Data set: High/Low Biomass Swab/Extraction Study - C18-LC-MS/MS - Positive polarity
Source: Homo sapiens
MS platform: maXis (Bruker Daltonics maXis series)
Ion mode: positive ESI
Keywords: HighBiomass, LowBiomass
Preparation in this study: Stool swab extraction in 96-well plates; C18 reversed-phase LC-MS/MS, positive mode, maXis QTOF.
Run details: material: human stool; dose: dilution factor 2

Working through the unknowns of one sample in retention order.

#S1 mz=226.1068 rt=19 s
226.1071 64 precursor
224.1272 27
224.0900 11
209.1227 9
208.0959 15 C11H14NO3+
207.1118 11
206.1159 10
190.0858 12 C11H12NO2+
180.0993 13
178.0855 29 C10H12NO2+
166.0849 12 C9H12NO2+
164.0701 15 C9H10NO2+
162.0908 14 C10H12NO+
160.0717 10
150.0894 13
150.0541 13 C8H8NO2+
148.0770 19
137.1073 12
136.1001 14
136.0761 24 C8H10NO+
135.0918 14
127.0386 43 C6H7O3+
126.0544 100 C6H8NO2+
125.0697 14
124.0762 11 C7H10NO+
120.0792 13
112.0651 10
112.0484 9
110.0613 11
109.0776 17
108.0792 19
108.0438 59 C6H6NO+
106.0663 17
96.0455 10
94.0647 12 C6H8N+
93.0577 10
Assignment: C11H16NO4+; most likely C11H15NO4 as [M+H]+. No structure assigned.
Possible structures for C11H15NO4 [M+H]+ (probability): N-[4-(2,3-dihydroxypropoxy)phenyl]acetamide, CC(=O)Nc1ccc(OCC(O)CO)cc1 0.19; not listed 0.81

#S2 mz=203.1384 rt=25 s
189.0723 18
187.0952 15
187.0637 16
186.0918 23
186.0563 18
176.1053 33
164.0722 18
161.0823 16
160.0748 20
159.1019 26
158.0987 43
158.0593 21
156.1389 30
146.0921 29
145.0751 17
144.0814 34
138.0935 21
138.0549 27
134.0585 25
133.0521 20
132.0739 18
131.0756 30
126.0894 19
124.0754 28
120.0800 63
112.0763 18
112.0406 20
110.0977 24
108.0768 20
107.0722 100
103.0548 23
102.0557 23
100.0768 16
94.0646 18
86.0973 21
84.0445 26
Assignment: Ion formula probably C9H19N2O3+. Much of the strong signal is not assigned to this ion.

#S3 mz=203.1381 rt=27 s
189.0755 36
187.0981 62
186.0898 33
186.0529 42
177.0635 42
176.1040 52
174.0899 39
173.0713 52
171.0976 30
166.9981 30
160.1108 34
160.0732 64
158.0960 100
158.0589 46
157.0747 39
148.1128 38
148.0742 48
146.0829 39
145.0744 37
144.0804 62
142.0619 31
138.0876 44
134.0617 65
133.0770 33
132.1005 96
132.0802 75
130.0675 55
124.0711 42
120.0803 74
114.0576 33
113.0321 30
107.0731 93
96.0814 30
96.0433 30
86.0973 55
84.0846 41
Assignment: Ion formula probably C9H19N2O3+. This scan alone may not settle the call. Much of the strong signal is not assigned to this ion.

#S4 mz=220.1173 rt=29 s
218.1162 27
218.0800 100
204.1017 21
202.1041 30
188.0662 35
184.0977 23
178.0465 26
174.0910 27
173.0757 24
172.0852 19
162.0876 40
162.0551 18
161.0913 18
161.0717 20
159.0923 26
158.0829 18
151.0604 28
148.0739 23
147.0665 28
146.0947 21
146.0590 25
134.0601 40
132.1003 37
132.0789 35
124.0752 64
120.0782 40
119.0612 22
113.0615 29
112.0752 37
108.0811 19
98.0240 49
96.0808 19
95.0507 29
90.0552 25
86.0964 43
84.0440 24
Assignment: The ion is C9H18NO5+.

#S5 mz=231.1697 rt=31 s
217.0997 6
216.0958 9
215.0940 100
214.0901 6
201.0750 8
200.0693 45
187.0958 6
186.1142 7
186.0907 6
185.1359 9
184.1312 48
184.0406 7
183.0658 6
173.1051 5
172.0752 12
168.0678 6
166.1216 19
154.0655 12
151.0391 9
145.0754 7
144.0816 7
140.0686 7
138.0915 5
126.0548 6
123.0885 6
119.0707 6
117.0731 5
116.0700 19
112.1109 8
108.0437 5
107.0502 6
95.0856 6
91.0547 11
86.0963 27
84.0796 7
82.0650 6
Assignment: Ion formula probably C11H23N2O3+. This spectrum alone may not be enough to confirm it. Much of the strong signal is not assigned to this ion.

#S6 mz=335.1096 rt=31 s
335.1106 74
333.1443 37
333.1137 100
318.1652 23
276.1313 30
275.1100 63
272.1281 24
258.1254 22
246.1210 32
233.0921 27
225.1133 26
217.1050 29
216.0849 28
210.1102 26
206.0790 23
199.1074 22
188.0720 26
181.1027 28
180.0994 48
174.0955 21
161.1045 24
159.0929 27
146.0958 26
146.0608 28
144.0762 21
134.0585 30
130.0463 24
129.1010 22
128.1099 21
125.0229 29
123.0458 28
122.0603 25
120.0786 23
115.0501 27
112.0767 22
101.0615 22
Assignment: Low-mass fragments fit 146.0958 C10H12N+, 144.0762 C5H10N3O2+, 125.0229 C6H5O3+, 122.0603 C7H8NO+, 115.0501 C4H7N2O2+. No confident formula. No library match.

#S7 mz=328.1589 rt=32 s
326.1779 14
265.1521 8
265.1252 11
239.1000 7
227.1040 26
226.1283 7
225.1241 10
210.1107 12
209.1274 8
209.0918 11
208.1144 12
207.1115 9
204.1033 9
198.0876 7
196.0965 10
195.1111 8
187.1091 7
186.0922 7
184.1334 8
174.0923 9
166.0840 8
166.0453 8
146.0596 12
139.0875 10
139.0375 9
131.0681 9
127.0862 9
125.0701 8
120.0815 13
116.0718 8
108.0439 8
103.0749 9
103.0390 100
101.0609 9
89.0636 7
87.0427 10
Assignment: Low-mass fragments fit 127.0862 C6H11N2O+, 108.0439 C6H6NO+, 103.0749 C5H11O2+, 103.0390 C4H7O3+. Formula candidates: C12H26NO9+ 0.10. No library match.

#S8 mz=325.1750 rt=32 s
325.1732 65 precursor
323.1591 6
307.1423 5
305.1510 5
276.1316 6
264.1197 5
258.1255 5
244.0965 4 C14H14NO3+
229.1113 5
226.1254 6
225.1216 17 C11H17N2O3+
209.0886 7
208.1138 17
207.1120 100 C11H15N2O2+
199.0736 5
195.1136 4
192.0999 6
189.1025 21 C11H13N2O+
178.0883 5
175.0749 5 C11H11O2+
168.1022 5 C9H14NO2+
163.0429 5
162.0905 7 C10H12NO+
161.1090 8
153.1061 5
139.0851 5 C7H11N2O+
129.1030 6
125.0690 9
120.0808 11 C8H10N+
116.0696 7 C5H10NO2+
107.0595 8 C6H7N2+
103.0743 5 C5H11O2+
103.0385 26 C4H7O3+
101.0586 6 C5H9O2+
86.0953 5 C5H12N+
84.0824 5
Assignment: Ion formula probably C16H25N2O5+.

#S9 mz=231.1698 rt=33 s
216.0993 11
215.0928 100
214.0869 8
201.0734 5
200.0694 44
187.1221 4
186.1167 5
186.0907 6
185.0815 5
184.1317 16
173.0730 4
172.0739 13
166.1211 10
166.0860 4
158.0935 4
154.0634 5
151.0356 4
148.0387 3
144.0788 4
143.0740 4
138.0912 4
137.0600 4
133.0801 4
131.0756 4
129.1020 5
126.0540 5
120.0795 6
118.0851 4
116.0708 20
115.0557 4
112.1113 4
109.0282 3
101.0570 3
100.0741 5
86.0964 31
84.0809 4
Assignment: Ion formula probably C11H23N2O3+. This spectrum alone may not be enough to confirm it. Much of the strong signal is not assigned to this ion.

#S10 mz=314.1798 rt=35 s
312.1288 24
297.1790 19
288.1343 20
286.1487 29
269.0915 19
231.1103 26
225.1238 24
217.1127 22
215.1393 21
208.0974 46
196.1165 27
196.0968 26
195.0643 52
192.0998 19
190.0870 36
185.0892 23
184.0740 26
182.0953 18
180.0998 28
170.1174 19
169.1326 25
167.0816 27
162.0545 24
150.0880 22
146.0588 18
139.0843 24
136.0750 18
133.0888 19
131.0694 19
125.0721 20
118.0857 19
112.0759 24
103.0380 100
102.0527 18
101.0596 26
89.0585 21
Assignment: Precursor loses C2H4 to 286.1487. Low-mass fragments fit 170.1174 C9H16NO2+, 118.0857 C5H12NO2+, 112.0759 C6H10NO+, 103.0380 C4H7O3+, 101.0596 C5H9O2+. No confident formula. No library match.

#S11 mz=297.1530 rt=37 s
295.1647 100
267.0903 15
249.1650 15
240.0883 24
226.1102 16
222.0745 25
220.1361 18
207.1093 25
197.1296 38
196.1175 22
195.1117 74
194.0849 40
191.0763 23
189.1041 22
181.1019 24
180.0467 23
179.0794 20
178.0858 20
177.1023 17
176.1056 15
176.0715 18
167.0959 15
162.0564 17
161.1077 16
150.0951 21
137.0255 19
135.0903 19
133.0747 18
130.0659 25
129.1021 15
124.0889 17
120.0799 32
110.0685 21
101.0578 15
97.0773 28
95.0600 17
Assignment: Low-mass fragments fit 129.1021 C6H13N2O+, 120.0799 C8H10N+, 95.0600 C5H7N2+. Possible markers: 120.0799 (phenylalanine immonium). No confident formula. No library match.

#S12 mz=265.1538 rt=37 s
265.1534 62 precursor
263.1429 6
245.0983 4
219.1553 7
205.0959 4
204.1009 4
202.0822 3
188.0688 4
187.0987 4
184.1140 4
167.0778 5
166.1034 10
165.1013 100 C9H13N2O+
165.0539 5 C9H9O3+
164.0712 5
163.0874 5
162.0538 3
161.1047 7
160.0757 4
158.0723 4
151.0922 3
148.0742 6 C9H10NO+
147.0918 6 C9H11N2+
147.0590 4
146.0613 7
144.9879 4
144.0795 4
134.0604 5 C8H8NO+
129.0679 3
125.0713 10 C6H9N2O+
123.0902 12 C7H11N2+
123.0521 11
118.0645 3
108.0438 4 C6H6NO+
103.0564 4
81.0452 4 C4H5N2+
Assignment: Ion formula probably C14H21N2O3+.

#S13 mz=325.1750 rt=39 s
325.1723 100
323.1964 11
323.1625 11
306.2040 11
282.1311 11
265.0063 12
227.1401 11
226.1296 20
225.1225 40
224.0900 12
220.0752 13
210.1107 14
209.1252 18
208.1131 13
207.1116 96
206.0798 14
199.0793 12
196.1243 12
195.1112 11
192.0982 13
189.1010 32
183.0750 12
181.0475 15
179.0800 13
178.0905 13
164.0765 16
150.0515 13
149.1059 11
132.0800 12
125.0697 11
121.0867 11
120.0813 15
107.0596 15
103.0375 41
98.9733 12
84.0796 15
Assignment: Low-mass fragments fit 132.0800 C9H10N+, 107.0596 C6H7N2+. No confident formula. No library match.

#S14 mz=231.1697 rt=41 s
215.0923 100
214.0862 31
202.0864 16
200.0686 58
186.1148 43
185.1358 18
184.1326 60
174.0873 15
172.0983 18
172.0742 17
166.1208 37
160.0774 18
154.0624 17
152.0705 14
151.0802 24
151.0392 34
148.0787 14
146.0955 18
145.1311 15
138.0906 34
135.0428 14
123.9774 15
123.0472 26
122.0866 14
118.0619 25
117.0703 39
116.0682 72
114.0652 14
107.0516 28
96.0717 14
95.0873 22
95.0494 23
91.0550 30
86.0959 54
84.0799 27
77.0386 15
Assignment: Ion formula probably C11H23N2O3+. This spectrum alone may not be enough to confirm it. Much of the strong signal is not assigned to this ion.

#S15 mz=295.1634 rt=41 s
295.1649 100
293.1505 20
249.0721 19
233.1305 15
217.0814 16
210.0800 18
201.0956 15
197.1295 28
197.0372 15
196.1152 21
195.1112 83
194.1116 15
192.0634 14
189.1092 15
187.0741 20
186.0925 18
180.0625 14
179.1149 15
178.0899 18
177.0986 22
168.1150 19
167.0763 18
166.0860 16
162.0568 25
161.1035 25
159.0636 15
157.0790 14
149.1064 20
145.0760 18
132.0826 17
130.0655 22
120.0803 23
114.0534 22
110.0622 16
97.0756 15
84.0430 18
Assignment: Precursor loses C6H10O4 to 149.1064. Low-mass fragments fit 149.1064 C9H13N2+, 145.0760 C9H9N2+, 120.0803 C8H10N+, 97.0756 C5H9N2+. Possible markers: 120.0803 (phenylalanine immonium). No confident formula. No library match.

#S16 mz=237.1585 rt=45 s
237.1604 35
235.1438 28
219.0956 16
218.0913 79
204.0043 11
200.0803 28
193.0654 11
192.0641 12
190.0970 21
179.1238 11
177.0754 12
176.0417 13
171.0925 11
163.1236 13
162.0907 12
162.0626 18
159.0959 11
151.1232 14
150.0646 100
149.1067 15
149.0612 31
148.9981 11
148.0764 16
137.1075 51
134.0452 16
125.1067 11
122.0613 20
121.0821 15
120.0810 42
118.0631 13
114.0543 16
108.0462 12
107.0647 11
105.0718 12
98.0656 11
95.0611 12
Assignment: Low-mass fragments fit 149.1067 C9H13N2+, 137.1075 C8H13N2+, 125.1067 C7H13N2+, 120.0810 C8H10N+, 114.0543 C5H8NO2+. Possible markers: 120.0810 (phenylalanine immonium). No confident formula. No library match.
